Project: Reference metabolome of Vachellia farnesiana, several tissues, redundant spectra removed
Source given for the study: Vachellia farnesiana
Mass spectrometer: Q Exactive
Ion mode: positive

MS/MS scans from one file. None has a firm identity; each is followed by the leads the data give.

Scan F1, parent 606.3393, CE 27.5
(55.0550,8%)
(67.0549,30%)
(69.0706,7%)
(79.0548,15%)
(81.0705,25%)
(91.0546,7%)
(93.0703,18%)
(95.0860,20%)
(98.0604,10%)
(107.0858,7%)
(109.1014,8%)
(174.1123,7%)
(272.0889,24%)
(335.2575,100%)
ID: Low-mass fragments fit 174.1123 C8H16NO3+, 109.1014 C8H13+, 107.0858 C8H11+, 98.0604 C5H8NO+, 95.0860 C7H11+, 93.0703 C7H9+, 91.0546 C7H7+. Formula: undetermined. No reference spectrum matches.

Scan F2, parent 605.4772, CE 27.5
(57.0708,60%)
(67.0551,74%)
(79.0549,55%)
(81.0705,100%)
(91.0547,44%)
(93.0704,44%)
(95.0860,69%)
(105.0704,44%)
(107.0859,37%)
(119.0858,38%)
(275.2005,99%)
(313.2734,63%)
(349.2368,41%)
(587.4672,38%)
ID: Mass differences fit H2O to 587.4672. Low-mass fragments fit 119.0858 C9H11+, 107.0859 C8H11+, 105.0704 C8H9+, 95.0860 C7H11+, 93.0704 C7H9+, 91.0547 C7H7+. Formula: undetermined. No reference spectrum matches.

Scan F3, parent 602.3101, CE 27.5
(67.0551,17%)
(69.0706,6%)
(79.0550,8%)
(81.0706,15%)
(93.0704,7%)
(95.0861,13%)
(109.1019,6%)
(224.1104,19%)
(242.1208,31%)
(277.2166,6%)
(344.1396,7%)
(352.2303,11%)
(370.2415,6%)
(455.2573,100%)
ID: Low-mass fragments fit 95.0861 C7H11+, 93.0704 C7H9+. Formula: undetermined. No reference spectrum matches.

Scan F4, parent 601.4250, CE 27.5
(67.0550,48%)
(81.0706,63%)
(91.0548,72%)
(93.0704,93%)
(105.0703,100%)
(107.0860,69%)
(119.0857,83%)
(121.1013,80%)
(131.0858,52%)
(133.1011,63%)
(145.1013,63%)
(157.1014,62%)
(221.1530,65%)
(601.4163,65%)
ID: Tentative formulas, best first: C40H57O4+ (81% of fragment height). The first would be C40H56O4 as [M+H]+. Assuming C40H57O4+: assigned ions: 221.1530 C14H21O2+, 157.1014 C12H13+, 145.1013 C11H13+, 133.1011 C10H13+, 131.0858 C10H11+, 121.1013 C9H13+, 119.0857 C9H11+, 107.0860 C8H11+, 105.0703 C8H9+, 93.0704 C7H9+, 91.0548 C7H7+, 81.0706 C6H9+, 67.0550 C5H7+. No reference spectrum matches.

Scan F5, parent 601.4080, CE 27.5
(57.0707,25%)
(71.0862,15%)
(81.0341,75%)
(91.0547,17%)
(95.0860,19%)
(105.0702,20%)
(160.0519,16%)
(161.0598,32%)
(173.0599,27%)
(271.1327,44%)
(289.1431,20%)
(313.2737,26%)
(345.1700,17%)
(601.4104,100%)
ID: Low-mass fragments fit 105.0702 C8H9+, 95.0860 C7H11+, 91.0547 C7H7+. Formula: undetermined. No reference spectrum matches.

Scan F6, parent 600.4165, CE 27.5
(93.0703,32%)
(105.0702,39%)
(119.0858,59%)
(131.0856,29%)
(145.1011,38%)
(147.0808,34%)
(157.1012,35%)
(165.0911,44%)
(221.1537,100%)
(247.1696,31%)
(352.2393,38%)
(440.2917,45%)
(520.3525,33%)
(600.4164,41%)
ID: Low-mass fragments fit 165.0911 C10H13O2+, 157.1012 C12H13+, 145.1011 C11H13+, 131.0856 C10H11+, 119.0858 C9H11+, 105.0702 C8H9+, 93.0703 C7H9+. Formula: undetermined. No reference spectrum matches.

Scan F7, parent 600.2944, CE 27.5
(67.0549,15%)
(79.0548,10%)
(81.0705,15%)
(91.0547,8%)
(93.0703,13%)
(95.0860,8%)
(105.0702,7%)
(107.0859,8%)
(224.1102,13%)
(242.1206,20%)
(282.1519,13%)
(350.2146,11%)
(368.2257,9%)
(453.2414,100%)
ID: Low-mass fragments fit 107.0859 C8H11+, 105.0702 C8H9+, 95.0860 C7H11+, 93.0703 C7H9+, 91.0547 C7H7+. Tentative formulas, best first: C28H46N3O9S+ (84% of fragment height). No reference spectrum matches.

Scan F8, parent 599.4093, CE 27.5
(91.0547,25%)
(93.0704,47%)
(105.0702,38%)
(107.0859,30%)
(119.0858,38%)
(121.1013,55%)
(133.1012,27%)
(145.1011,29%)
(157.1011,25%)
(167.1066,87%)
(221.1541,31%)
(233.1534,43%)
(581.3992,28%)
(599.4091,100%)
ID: Best ion formula, uncertain: C40H55O4+.
Annotated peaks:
  599.4091: precursor
  581.3992: C40H53O3+ (H2O lost)
  233.1534: C15H21O2+
  221.1541: C14H21O2+
  167.1066: C10H15O2+
  157.1011: C12H13+
  145.1011: C11H13+
  133.1012: C10H13+
  121.1013: C9H13+
  119.0858: C9H11+
  107.0859: C8H11+
  105.0702: C8H9+
  93.0704: C7H9+
  91.0547: C7H7+

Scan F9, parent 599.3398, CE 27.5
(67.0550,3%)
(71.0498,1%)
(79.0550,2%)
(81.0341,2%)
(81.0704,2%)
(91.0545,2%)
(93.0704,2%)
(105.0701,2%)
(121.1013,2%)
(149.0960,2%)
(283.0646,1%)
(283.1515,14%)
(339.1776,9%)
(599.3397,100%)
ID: Best ion formula, uncertain: C29H52NaO11+.
Annotated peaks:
  599.3397: precursor
  339.1776: C16H28NaO6+
  283.1515: C13H24NaO5+
  283.0646: C7H16NaO10+
  149.0960: C10H13O+
  121.1013: C9H13+
  105.0701: C8H9+
  93.0704: C7H9+
  91.0545: C7H7+
  81.0704: C6H9+
  81.0341: C5H5O+
  79.0550: C6H7+
  71.0498: C4H7O+
  67.0550: C5H7+

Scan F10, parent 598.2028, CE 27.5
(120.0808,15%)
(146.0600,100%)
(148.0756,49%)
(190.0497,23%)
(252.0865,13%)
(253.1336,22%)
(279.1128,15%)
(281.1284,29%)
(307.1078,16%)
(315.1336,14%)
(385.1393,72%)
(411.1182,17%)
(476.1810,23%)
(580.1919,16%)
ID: Mass differences fit H2O to 580.1919. Tentative formulas, best first: C29H32N3O11+ (96% of fragment height). The first would be C29H31N3O11 as [M+H]+. Assuming C29H32N3O11+: main product ions: 580.1919 C29H30N3O10+, 476.1810 C26H26N3O6+, 411.1182 C21H19N2O7+, 385.1393 C20H21N2O6+, 315.1336 C17H19N2O4+, 307.1078 C18H15N2O3+, 281.1284 C17H17N2O2+, 279.1128 C17H15N2O2+, 253.1336 C16H17N2O+, 252.0865 C12H14NO5+, 190.0497 C10H8NO3+, 148.0756 C9H10NO+, 146.0600 C9H8NO+, 120.0808 C8H10N+. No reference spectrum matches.

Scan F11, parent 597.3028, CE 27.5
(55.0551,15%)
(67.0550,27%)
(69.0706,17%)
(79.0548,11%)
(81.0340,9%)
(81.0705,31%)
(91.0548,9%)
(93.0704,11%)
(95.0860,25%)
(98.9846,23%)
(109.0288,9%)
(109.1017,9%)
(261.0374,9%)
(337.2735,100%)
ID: Tentatively the lipid LPI 18:2 (C27H49O12P, [M+H]+).
Annotated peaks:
  337.2735: C21H37O3+
  261.0374: C6H14O9P+
  109.1017: C8H13+
  109.0288: C6H5O2+
  98.9846: H4O4P+
  95.0860: C7H11+
  93.0704: C7H9+
  91.0548: C7H7+
  81.0705: C6H9+
  81.0340: C5H5O+
  79.0548: C6H7+
  69.0706: C5H9+
  67.0550: C5H7+
  55.0551: C4H7+

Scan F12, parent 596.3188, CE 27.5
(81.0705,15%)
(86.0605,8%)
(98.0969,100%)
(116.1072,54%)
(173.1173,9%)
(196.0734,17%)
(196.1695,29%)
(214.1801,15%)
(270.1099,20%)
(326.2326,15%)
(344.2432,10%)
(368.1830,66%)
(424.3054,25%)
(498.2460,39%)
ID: Low-mass fragments fit 173.1173 C9H17O3+, 116.1072 C6H14NO+, 98.0969 C6H12N+, 86.0605 C4H8NO+. Tentative formulas, best first: C27H51NO11P+ (90% of fragment height); C32H47NNaO8+ (90% of fragment height). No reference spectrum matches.

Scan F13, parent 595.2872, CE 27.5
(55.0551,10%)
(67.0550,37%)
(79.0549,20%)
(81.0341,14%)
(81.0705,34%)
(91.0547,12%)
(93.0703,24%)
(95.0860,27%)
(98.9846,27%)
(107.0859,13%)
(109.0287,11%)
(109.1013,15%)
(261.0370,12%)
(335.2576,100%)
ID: Tentatively the lipid LPI 18:3 (C27H47O12P, [M+H]+).
Annotated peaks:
  335.2576: C21H35O3+
  261.0370: C6H14O9P+
  109.1013: C8H13+
  109.0287: C6H5O2+
  107.0859: C8H11+
  98.9846: H4O4P+
  95.0860: C7H11+
  93.0703: C7H9+
  91.0547: C7H7+
  81.0705: C6H9+
  81.0341: C5H5O+
  79.0549: C6H7+
  67.0550: C5H7+
  55.0551: C4H7+

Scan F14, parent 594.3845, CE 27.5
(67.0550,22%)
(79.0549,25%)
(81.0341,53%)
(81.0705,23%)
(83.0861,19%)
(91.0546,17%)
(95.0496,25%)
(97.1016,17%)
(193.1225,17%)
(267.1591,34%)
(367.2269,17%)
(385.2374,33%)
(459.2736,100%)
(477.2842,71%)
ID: Low-mass fragments fit 97.1016 C7H13+, 95.0496 C6H7O+, 91.0546 C7H7+. Formula: undetermined. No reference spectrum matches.

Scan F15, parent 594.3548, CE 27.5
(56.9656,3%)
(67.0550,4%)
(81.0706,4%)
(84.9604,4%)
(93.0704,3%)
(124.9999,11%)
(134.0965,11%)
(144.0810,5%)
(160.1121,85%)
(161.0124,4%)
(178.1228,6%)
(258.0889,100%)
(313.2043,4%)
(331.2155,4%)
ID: Low-mass fragments fit 160.1121 C11H14N+, 144.0810 C10H10N+, 134.0965 C9H12N+. Formula: undetermined. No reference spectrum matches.

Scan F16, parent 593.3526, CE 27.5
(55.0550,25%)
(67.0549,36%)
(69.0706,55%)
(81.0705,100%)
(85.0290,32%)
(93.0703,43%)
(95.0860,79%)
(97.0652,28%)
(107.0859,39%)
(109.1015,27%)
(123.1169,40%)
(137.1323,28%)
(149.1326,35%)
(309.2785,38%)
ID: Low-mass fragments fit 149.1326 C11H17+, 137.1323 C10H17+, 123.1169 C9H15+, 109.1015 C8H13+, 107.0859 C8H11+, 97.0652 C6H9O+, 95.0860 C7H11+, 93.0703 C7H9+, 85.0290 C4H5O2+. Formula: undetermined. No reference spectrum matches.

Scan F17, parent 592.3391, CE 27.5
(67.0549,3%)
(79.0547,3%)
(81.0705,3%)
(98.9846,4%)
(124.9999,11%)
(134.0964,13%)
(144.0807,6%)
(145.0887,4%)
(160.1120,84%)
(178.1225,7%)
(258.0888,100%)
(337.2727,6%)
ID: Low-mass fragments fit 160.1120 C11H14N+, 144.0807 C10H10N+, 134.0964 C9H12N+. Formula: undetermined. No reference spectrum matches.

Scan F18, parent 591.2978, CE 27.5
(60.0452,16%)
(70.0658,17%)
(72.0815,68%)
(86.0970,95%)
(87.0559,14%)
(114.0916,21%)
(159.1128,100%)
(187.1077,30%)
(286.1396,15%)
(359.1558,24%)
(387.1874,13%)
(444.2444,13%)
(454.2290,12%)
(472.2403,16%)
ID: Low-mass fragments fit 159.1128 C7H15N2O2+, 114.0916 C6H12NO+. Formula: undetermined. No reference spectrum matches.

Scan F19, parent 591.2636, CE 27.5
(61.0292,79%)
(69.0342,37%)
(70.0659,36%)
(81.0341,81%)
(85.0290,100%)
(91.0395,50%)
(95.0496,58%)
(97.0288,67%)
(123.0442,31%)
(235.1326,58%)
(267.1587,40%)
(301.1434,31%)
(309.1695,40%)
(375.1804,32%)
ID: Mass differences fit C12H20O10 to 267.1587. Low-mass fragments fit 123.0442 C7H7O2+, 97.0288 C5H5O2+, 95.0496 C6H7O+, 91.0395 C3H7O3+, 85.0290 C4H5O2+. Formula: undetermined. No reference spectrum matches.

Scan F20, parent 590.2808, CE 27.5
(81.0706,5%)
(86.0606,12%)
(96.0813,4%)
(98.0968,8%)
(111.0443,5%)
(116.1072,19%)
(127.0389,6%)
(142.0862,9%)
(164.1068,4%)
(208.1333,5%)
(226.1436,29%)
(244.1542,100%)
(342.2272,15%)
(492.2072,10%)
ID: Best ion formula, uncertain: C27H44NO13+.
Annotated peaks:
  492.2072: C21H34NO12+ (C6H10O lost)
  342.2272: C18H32NO5+
  244.1542: C12H22NO4+
  226.1436: C12H20NO3+
  208.1333: C12H18NO2+
  164.1068: C10H14NO+
  142.0862: C7H12NO2+
  127.0389: C6H7O3+
  116.1072: C6H14NO+
  111.0443: C6H7O2+
  98.0968: C6H12N+
  96.0813: C6H10N+
  86.0606: C4H8NO+
  81.0706: C6H9+

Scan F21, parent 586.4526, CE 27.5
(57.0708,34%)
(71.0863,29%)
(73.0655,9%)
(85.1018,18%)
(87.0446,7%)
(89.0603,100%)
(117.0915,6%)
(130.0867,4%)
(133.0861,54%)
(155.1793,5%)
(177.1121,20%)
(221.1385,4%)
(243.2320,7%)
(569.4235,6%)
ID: Tentatively CCCCCCCCCCCOCCOCCOCCOCCOCCOCCOCCOCCOCCO or a related isomer (C29H60O10, [M+NH4]+). Class: Organooxygen compounds.
Annotated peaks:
  243.2320: C15H31O2+
  221.1385: C10H21O5+
  177.1121: C8H17O4+
  155.1793: C11H23+
  133.0861: C6H13O3+
  117.0915: C6H13O2+
  89.0603: C4H9O2+
  87.0446: C4H7O2+
  85.1018: C6H13+
  73.0655: C4H9O+
  71.0863: C5H11+
  57.0708: C4H9+
Candidates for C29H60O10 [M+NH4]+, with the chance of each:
  CCCCCCCCCCCOCCOCCOCCOCCOCCOCCOCCOCCOCCO (0.62)
  something else (0.38)

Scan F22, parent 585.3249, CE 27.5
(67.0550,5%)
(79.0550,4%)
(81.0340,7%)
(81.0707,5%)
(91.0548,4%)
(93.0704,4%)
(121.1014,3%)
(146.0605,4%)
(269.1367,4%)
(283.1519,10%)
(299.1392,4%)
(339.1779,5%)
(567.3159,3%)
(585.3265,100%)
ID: Mass differences fit H2O to 567.3159. Low-mass fragments fit 121.1014 C9H13+, 93.0704 C7H9+, 91.0548 C7H7+, 81.0340 C5H5O+. Formula: undetermined. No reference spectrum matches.

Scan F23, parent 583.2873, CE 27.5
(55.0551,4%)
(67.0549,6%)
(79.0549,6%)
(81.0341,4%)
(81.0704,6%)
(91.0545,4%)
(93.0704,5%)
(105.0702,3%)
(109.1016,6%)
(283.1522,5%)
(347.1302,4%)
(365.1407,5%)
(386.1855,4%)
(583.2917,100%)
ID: Low-mass fragments fit 109.1016 C8H13+, 105.0702 C8H9+, 93.0704 C7H9+, 91.0545 C7H7+, 81.0704 C6H9+. Formula: undetermined. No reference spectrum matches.

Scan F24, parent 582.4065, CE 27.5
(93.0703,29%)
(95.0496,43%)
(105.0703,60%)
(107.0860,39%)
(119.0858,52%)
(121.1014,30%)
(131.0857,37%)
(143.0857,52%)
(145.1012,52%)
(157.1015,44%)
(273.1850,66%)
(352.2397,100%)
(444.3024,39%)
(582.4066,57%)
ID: Low-mass fragments fit 157.1015 C12H13+, 145.1012 C11H13+, 143.0857 C11H11+, 131.0857 C10H11+, 121.1014 C9H13+, 119.0858 C9H11+, 107.0860 C8H11+, 105.0703 C8H9+, 95.0496 C6H7O+, 93.0703 C7H9+. Formula: undetermined. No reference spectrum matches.

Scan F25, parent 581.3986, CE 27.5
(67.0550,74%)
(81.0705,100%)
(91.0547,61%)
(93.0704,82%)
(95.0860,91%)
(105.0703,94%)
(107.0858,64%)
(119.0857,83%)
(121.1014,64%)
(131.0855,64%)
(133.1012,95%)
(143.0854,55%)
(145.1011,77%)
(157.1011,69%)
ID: Ion C40H53O3+, likely [M+H]+ of C40H52O3; structure open.
Annotated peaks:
  157.1011: C12H13+
  145.1011: C11H13+
  143.0854: C11H11+
  133.1012: C10H13+
  131.0855: C10H11+
  121.1014: C9H13+
  119.0857: C9H11+
  107.0858: C8H11+
  105.0703: C8H9+
  95.0860: C7H11+
  93.0704: C7H9+
  91.0547: C7H7+
  81.0705: C6H9+
  67.0550: C5H7+

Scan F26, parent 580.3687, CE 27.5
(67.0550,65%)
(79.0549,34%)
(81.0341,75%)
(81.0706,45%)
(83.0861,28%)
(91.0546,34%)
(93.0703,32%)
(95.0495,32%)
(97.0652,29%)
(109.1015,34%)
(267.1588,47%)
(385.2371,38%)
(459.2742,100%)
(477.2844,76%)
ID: Low-mass fragments fit 109.1015 C8H13+, 97.0652 C6H9O+, 95.0495 C6H7O+, 93.0703 C7H9+, 91.0546 C7H7+, 83.0861 C6H11+. Formula: undetermined. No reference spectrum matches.

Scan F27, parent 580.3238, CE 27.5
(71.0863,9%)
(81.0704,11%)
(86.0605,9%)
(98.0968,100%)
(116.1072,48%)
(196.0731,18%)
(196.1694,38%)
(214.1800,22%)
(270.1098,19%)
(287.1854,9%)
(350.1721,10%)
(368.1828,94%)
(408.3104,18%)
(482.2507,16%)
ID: Tentative formulas, best first: C27H51NO10P+ (87% of fragment height); C32H47NNaO7+ (84% of fragment height). The first would be C27H50NO10P as [M+H]+. Assuming C27H51NO10P+: fragments: 482.2507 C21H41NO9P+, 408.3104 C24H42NO4+, 368.1828 C15H31NO7P+, 350.1721 C15H29NO6P+, 287.1854 C15H27O5+, 270.1098 C9H21NO6P+, 214.1800 C12H24NO2+, 196.1694 C12H22NO+, 196.0731 C6H15NO4P+, 116.1072 C6H14NO+, 98.0968 C6H12N+, 86.0605 C4H8NO+, 81.0704 C6H9+, 71.0863 C5H11+. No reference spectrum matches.

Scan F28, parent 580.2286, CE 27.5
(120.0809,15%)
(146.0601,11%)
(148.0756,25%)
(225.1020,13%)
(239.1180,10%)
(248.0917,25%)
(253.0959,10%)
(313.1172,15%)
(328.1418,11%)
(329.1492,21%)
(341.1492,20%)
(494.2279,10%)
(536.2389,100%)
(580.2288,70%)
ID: Mass differences fit CO2 to 536.2389, C3H2O3 to 494.2279. Low-mass fragments fit 120.0809 C8H10N+. Tentative formulas, best first: C30H34N3O9+ (91% of fragment height). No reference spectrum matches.

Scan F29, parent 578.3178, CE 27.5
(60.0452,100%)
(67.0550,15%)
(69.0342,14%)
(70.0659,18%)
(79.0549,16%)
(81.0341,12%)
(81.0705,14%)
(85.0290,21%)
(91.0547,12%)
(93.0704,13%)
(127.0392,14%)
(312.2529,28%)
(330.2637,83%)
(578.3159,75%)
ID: Low-mass fragments fit 127.0392 C6H7O3+, 93.0704 C7H9+, 91.0547 C7H7+, 85.0290 C4H5O2+. Formula: undetermined. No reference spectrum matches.
